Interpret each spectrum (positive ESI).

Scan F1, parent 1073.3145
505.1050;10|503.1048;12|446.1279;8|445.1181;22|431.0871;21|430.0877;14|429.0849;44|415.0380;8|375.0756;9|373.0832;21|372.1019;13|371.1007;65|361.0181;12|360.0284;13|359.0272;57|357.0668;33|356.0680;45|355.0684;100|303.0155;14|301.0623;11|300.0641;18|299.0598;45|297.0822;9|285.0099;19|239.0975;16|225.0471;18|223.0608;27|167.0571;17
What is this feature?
Likely siloxane background ion. (p = 0.95). Observed at 667 s.

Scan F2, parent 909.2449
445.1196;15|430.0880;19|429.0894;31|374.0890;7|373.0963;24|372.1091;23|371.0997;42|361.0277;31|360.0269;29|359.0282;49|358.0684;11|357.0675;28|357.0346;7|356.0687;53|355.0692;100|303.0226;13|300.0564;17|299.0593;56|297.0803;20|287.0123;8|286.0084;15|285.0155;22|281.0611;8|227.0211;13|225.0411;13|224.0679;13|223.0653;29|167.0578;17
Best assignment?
Likely siloxane background ion. (p = 0.95). Observed at 657 s.

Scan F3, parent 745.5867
745.5933;6 C41H82N2O7P+ (precursor)|605.5580;8|604.5355;12 C38H70NO4+|603.5355;27|602.5295;6 C35H73NO4P+|601.5226;8|478.9521;4|341.3021;3|310.3050;3|308.2930;4|306.2634;3|299.0537;3|240.0910;4|221.1951;4|185.0787;8|184.0750;100 C5H15NO4P+|167.0523;6|149.1361;6|147.1232;3|135.1209;3|123.1194;6|121.1076;6|121.0628;3|120.9687;5 C2H2O4P+|119.0897;4|111.1232;5|111.0886;3|98.9865;3
Which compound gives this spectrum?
Probably SM 36:2;O3, C41H81N2O7P, as [M+H]+. (p = 0.74). Observed at 551 s.

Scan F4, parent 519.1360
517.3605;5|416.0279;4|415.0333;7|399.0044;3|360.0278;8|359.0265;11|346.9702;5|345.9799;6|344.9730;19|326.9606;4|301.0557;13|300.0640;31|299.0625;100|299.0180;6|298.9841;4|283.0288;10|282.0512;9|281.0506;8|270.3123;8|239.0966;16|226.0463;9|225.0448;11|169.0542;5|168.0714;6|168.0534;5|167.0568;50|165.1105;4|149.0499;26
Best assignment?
Likely siloxane background ion. (p = 0.95). Observed at 573 s.

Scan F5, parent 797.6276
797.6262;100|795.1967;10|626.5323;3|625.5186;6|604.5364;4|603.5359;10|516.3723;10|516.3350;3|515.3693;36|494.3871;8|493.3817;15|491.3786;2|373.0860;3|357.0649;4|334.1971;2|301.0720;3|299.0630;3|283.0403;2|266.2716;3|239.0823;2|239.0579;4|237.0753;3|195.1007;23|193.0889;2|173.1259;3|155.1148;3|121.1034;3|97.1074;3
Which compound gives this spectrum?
Ion formula probably C48H86NaO7+. A better scan would help confirm this. Observed at 584 s.

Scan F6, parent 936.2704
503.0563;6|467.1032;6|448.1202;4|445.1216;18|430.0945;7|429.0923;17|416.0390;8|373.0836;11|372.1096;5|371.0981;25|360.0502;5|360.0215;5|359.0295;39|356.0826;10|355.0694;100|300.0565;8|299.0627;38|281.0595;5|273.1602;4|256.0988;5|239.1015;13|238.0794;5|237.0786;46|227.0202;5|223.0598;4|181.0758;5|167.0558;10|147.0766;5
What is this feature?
Likely siloxane background ion. (p = 0.95). Observed at 657 s.

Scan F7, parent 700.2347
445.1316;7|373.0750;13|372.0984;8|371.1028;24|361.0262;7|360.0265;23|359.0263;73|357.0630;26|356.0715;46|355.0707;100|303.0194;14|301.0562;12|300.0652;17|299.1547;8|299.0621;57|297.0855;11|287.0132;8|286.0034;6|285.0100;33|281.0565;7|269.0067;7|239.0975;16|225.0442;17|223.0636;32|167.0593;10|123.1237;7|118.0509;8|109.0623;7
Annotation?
Likely siloxane background ion. (p = 0.95). Observed at 583 s.

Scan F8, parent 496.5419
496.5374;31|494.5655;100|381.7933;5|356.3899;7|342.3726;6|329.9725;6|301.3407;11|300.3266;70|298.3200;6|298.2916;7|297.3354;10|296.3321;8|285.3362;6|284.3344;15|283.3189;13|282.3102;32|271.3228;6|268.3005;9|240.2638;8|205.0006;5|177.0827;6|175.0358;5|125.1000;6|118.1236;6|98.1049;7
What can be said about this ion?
Ion formula probably C33H70NO+. Much of the strong signal is not assigned to this ion. Observed at 679 s.

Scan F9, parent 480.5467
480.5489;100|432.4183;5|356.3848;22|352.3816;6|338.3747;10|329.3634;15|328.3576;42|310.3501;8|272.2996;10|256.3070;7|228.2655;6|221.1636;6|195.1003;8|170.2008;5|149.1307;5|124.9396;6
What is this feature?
Ion formula probably C33H70N+. A better scan would help confirm this. Observed at 588 s.

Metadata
Instrument: impact
Sample: run type: blank
Data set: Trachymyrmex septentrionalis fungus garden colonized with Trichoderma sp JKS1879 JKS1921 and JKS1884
